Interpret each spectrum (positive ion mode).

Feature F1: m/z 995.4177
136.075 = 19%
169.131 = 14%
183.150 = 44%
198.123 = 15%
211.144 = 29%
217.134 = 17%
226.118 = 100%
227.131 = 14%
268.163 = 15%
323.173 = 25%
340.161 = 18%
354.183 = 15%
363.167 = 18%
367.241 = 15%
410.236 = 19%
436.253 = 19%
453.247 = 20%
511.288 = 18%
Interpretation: Low-mass fragments fit 136.075 C8H10NO+. Possible markers: 136.075 (tyrosine immonium). Elutes at 324 s.

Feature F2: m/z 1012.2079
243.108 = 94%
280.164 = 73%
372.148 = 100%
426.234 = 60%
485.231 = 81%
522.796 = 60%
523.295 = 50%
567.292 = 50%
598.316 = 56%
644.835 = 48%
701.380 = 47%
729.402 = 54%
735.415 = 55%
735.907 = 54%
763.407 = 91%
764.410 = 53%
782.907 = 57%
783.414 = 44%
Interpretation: Unassigned. Elutes at 232 s.

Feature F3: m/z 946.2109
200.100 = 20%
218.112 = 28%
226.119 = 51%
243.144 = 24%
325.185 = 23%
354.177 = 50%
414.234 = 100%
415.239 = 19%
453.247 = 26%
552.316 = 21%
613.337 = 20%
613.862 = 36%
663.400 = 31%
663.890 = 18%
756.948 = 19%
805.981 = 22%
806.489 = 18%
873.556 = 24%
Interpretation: No confident match or formula. Elutes at 225 s.

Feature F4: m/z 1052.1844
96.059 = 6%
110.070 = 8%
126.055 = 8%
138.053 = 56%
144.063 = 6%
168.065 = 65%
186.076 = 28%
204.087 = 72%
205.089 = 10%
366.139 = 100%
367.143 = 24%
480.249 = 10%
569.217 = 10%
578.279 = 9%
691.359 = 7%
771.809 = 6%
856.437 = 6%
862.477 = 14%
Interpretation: Low-mass fragments fit 126.055 C6H8NO2+, 110.070 C5H8N3+. Elutes at 204 s.

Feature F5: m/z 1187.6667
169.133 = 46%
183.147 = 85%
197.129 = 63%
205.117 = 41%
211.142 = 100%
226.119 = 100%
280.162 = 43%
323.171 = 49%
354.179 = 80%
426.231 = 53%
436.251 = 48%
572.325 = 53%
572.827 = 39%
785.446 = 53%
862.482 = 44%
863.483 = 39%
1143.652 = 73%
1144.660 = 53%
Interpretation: Mass differences fit HNCO to 1144.660. Low-mass fragments fit 169.133 C9H17N2O+. Elutes at 281 s.

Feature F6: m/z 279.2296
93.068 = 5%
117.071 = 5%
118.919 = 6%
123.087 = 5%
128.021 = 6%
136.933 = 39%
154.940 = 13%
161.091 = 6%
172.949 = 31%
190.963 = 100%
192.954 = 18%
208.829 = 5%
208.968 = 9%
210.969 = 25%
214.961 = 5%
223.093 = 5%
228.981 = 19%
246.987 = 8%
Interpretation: Reads as inorganic or metal-containing ion. Elutes at 399 s.

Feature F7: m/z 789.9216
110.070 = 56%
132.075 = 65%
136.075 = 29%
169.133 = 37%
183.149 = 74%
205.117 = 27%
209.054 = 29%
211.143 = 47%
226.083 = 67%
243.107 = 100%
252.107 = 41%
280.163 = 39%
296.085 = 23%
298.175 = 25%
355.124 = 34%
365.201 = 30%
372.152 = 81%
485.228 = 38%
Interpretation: Low-mass fragments fit 169.133 C9H17N2O+, 110.070 C5H8N3+. Possible markers: 110.070 (histidine immonium). Elutes at 240 s.

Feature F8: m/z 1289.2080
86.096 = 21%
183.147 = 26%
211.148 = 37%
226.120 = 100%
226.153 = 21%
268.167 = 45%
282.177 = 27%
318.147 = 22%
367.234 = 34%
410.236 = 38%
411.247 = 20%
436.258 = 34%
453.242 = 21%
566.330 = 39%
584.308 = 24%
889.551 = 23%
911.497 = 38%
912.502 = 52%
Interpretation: Low-mass fragments fit 86.096 C5H12N+. Possible markers: 86.096 (leucine or isoleucine immonium). Elutes at 311 s.

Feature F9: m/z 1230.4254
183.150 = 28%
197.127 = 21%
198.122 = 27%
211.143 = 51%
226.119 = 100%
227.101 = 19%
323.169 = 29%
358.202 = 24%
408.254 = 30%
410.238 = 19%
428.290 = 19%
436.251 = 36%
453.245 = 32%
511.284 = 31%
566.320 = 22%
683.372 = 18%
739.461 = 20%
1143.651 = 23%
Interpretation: Unassigned. Elutes at 311 s.

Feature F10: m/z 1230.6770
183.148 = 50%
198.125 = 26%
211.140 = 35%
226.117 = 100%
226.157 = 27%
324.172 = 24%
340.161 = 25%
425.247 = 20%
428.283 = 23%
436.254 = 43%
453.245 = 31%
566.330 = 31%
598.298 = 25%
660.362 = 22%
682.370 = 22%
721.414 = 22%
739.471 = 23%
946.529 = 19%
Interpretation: Not annotated. Elutes at 310 s.

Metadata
Organism: Homo sapiens
MS platform: maXis
Study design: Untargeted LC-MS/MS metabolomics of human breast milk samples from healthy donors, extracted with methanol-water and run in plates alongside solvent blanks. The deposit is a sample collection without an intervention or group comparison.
Clinical group: healthy
Material: breast milk
Method: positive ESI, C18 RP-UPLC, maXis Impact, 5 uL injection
Extract: methanol-water (4:1)
